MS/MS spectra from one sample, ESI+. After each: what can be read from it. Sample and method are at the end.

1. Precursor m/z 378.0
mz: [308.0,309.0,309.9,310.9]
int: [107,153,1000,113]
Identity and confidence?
Likely inorganic or metal-containing ion. A better scan would help confirm this. (p = 0.78). Eluted at 54.4 min. CE 35.

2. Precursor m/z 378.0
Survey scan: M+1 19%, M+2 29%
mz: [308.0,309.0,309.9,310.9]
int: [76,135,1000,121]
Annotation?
Likely inorganic or metal-containing ion. (p = 0.80). Eluted at 54.5 min. CE 35.

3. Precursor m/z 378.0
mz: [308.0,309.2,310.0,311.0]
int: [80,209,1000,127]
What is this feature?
Likely inorganic or metal-containing ion. A better scan would help confirm this. (p = 0.78). Eluted at 54.5 min. CE 35.

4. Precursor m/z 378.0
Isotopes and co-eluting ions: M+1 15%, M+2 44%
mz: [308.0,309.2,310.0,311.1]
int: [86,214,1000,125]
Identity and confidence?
Likely inorganic or metal-containing ion. A better scan would help confirm this. (p = 0.78). Eluted at 54.5 min. CE 35.

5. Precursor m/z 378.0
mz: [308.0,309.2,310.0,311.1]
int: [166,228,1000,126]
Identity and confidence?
Likely inorganic or metal-containing ion. A better scan would help confirm this. (p = 0.78). Eluted at 54.5 min. CE 35.

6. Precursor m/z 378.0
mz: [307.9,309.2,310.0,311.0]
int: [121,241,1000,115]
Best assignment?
Likely inorganic or metal-containing ion. A better scan would help confirm this. (p = 0.78). Eluted at 54.5 min. CE 35.

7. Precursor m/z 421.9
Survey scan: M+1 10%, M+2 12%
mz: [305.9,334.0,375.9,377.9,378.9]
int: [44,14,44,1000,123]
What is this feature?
Likely inorganic or metal-containing ion. (p = 0.65). Eluted at 55.2 min. CE 35.

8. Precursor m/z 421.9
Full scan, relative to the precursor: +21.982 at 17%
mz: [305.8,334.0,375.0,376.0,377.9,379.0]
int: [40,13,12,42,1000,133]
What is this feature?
Likely inorganic or metal-containing ion. (p = 0.65). Eluted at 55.2 min. CE 35.

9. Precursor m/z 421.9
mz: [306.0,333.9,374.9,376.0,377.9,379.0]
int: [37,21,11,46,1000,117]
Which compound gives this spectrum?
Likely inorganic or metal-containing ion. (p = 0.65). Eluted at 55.2 min. CE 35.

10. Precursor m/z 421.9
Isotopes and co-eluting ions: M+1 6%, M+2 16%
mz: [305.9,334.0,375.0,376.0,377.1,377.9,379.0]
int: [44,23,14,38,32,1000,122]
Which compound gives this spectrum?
Likely inorganic or metal-containing ion. (p = 0.65). Eluted at 55.2 min. CE 35.

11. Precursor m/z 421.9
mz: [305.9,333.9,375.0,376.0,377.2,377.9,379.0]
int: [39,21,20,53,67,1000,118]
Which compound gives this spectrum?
Likely inorganic or metal-containing ion. (p = 0.65). Eluted at 55.3 min. CE 35.

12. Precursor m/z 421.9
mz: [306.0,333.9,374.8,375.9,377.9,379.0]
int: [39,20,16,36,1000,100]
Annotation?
Likely inorganic or metal-containing ion. (p = 0.65). Eluted at 55.3 min. CE 35.

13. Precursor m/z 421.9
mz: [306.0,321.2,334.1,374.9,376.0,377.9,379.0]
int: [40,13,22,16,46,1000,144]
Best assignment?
Likely inorganic or metal-containing ion. (p = 0.65). Eluted at 55.3 min. CE 35.

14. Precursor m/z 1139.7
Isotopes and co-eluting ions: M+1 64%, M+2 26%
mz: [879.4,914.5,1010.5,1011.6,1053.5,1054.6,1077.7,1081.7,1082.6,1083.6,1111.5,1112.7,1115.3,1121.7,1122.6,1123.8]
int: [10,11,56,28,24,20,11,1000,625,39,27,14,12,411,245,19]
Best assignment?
Tentatively Aureobasidin A, CCC(C)C1NC(=O)C2CCCN2C(=O)C(Cc2ccccc2)N(C)C(=O)C(Cc2ccccc2)NC(=O)C(C(C)C)N(C)C(=O)C(C(C)CC)OC(=O)C(C(C)(C)O)N(C)C(=O)C(CC(C)C)NC(=O)C(C(C)C)N(C)C1=O or a related isomer (C60H92N8O11, [M+K]+). This ion alone may not settle the call. (p = 0.62). Eluted at 55.5 min. CE 35.

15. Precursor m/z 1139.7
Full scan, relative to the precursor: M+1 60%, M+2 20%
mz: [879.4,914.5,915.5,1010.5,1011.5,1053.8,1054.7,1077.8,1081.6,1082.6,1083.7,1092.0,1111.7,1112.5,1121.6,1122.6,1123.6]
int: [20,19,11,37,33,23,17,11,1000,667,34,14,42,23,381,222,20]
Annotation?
Tentatively Aureobasidin A, CCC(C)C1NC(=O)C2CCCN2C(=O)C(Cc2ccccc2)N(C)C(=O)C(Cc2ccccc2)NC(=O)C(C(C)C)N(C)C(=O)C(C(C)CC)OC(=O)C(C(C)(C)O)N(C)C(=O)C(CC(C)C)NC(=O)C(C(C)C)N(C)C1=O or a related isomer (C60H92N8O11, [M+K]+). This ion alone may not settle the call. (p = 0.52). Eluted at 55.6 min. CE 35.

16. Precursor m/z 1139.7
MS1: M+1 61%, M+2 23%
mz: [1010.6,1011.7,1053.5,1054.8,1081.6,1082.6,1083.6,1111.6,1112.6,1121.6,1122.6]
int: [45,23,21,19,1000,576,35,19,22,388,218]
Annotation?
Tentatively Aureobasidin A, CCC(C)C1NC(=O)C2CCCN2C(=O)C(Cc2ccccc2)N(C)C(=O)C(Cc2ccccc2)NC(=O)C(C(C)C)N(C)C(=O)C(C(C)CC)OC(=O)C(C(C)(C)O)N(C)C(=O)C(CC(C)C)NC(=O)C(C(C)C)N(C)C1=O or a related isomer (C60H92N8O11, [M+K]+). This ion alone may not settle the call. (p = 0.68). Eluted at 55.6 min. CE 35.

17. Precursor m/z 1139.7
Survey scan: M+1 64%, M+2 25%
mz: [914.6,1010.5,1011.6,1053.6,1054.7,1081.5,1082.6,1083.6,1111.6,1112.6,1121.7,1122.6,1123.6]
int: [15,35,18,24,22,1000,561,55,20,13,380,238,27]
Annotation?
Tentative composition C60H92KN8O11+. This ion alone may not settle the call. Eluted at 55.6 min. CE 35.

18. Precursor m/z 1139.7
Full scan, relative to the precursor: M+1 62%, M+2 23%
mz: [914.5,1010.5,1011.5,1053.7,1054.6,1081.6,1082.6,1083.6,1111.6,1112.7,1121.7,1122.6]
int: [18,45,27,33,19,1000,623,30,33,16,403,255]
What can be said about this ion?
Tentatively Aureobasidin A, CCC(C)C1NC(=O)C2CCCN2C(=O)C(Cc2ccccc2)N(C)C(=O)C(Cc2ccccc2)NC(=O)C(C(C)C)N(C)C(=O)C(C(C)CC)OC(=O)C(C(C)(C)O)N(C)C(=O)C(CC(C)C)NC(=O)C(C(C)C)N(C)C1=O or a related isomer (C60H92N8O11, [M+K]+). This ion alone may not settle the call. (p = 0.68). Eluted at 55.6 min. CE 35.

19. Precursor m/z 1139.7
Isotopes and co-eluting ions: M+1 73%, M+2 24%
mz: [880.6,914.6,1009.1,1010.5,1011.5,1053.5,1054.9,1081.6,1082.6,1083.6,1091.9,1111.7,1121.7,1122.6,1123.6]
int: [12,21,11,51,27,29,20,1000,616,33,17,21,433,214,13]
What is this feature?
Tentatively Aureobasidin A, CCC(C)C1NC(=O)C2CCCN2C(=O)C(Cc2ccccc2)N(C)C(=O)C(Cc2ccccc2)NC(=O)C(C(C)C)N(C)C(=O)C(C(C)CC)OC(=O)C(C(C)(C)O)N(C)C(=O)C(CC(C)C)NC(=O)C(C(C)C)N(C)C1=O or a related isomer (C60H92N8O11, [M+K]+). This ion alone may not settle the call. (p = 0.51). Eluted at 55.6 min. CE 35.

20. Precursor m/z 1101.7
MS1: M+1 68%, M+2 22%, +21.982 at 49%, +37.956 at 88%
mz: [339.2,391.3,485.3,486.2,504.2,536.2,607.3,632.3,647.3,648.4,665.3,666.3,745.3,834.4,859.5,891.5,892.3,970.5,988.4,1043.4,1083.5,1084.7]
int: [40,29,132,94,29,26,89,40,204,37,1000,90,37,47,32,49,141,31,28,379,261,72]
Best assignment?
Tentatively Aureobasidin A, CCC(C)C1NC(=O)C2CCCN2C(=O)C(Cc2ccccc2)N(C)C(=O)C(Cc2ccccc2)NC(=O)C(C(C)C)N(C)C(=O)C(C(C)CC)OC(=O)C(C(C)(C)O)N(C)C(=O)C(CC(C)C)NC(=O)C(C(C)C)N(C)C1=O or a related isomer (C60H92N8O11, [M+H]+). A better scan would help confirm this. (p = 0.52). Eluted at 55.7 min. CE 35.
Ranked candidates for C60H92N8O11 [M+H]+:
  Aureobasidin A, CCC(C)C1NC(=O)C2CCCN2C(=O)C(Cc2ccccc2)N(C)C(=O)C(Cc2ccccc2)NC(=O)C(C(C)C)N(C)C(=O)C(C(C)CC)OC(=O)C(C(C)(C)O)N(C)C(=O)C(CC(C)C)NC(=O)C(C(C)C)N(C)C1=O 0.52
  CCC(C)C1OC(=O)C(C(C)(C)O)N(C)C(=O)C(CC(C)C)NC(=O)C(C(C)C)N(C)C(=O)C(CC(C)C)NC(=O)C2CCCN2C(=O)C(Cc2ccccc2)N(C)C(=O)C(Cc2ccccc2)NC(=O)C(C(C)C)N(C)C1=O 0.03
  none of these 0.45

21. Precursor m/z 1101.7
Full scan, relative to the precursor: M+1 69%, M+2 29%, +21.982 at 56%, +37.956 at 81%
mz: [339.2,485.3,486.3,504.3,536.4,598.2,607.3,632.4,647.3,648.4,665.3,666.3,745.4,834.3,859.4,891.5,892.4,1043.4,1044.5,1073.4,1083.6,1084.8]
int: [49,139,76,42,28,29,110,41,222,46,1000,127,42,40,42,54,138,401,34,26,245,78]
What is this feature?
Tentatively Aureobasidin A, CCC(C)C1NC(=O)C2CCCN2C(=O)C(Cc2ccccc2)N(C)C(=O)C(Cc2ccccc2)NC(=O)C(C(C)C)N(C)C(=O)C(C(C)CC)OC(=O)C(C(C)(C)O)N(C)C(=O)C(CC(C)C)NC(=O)C(C(C)C)N(C)C1=O or a related isomer (C60H92N8O11, [M+H]+). A better scan would help confirm this. (p = 0.52). Eluted at 55.7 min. CE 35.
Ranked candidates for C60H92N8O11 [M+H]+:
  Aureobasidin A, CCC(C)C1NC(=O)C2CCCN2C(=O)C(Cc2ccccc2)N(C)C(=O)C(Cc2ccccc2)NC(=O)C(C(C)C)N(C)C(=O)C(C(C)CC)OC(=O)C(C(C)(C)O)N(C)C(=O)C(CC(C)C)NC(=O)C(C(C)C)N(C)C1=O 0.52
  CCC(C)C1OC(=O)C(C(C)(C)O)N(C)C(=O)C(CC(C)C)NC(=O)C(C(C)C)N(C)C(=O)C(CC(C)C)NC(=O)C2CCCN2C(=O)C(Cc2ccccc2)N(C)C(=O)C(Cc2ccccc2)NC(=O)C(C(C)C)N(C)C1=O 0.03
  none of these 0.45

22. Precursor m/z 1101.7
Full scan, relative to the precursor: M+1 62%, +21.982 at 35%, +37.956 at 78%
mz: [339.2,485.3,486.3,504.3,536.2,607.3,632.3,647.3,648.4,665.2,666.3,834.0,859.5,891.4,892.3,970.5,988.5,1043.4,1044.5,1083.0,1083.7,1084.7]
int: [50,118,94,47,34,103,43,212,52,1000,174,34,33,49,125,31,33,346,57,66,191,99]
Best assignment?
Tentatively Aureobasidin A, CCC(C)C1NC(=O)C2CCCN2C(=O)C(Cc2ccccc2)N(C)C(=O)C(Cc2ccccc2)NC(=O)C(C(C)C)N(C)C(=O)C(C(C)CC)OC(=O)C(C(C)(C)O)N(C)C(=O)C(CC(C)C)NC(=O)C(C(C)C)N(C)C1=O or a related isomer (C60H92N8O11, [M+H]+). (p = 0.56). Eluted at 55.9 min. CE 35.
Ranked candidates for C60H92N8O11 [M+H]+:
  Aureobasidin A, CCC(C)C1NC(=O)C2CCCN2C(=O)C(Cc2ccccc2)N(C)C(=O)C(Cc2ccccc2)NC(=O)C(C(C)C)N(C)C(=O)C(C(C)CC)OC(=O)C(C(C)(C)O)N(C)C(=O)C(CC(C)C)NC(=O)C(C(C)C)N(C)C1=O 0.56
  none of these 0.44

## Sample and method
Listed for the study as a whole: Arabidopsis thaliana, blank sample
Instrument: LTQ-FT (Thermo Fisher Scientific)
Sample: genotype: wild-type; ecotype: Col-0; tissue: leaf; organism: Arabidopsis thaliana
Project: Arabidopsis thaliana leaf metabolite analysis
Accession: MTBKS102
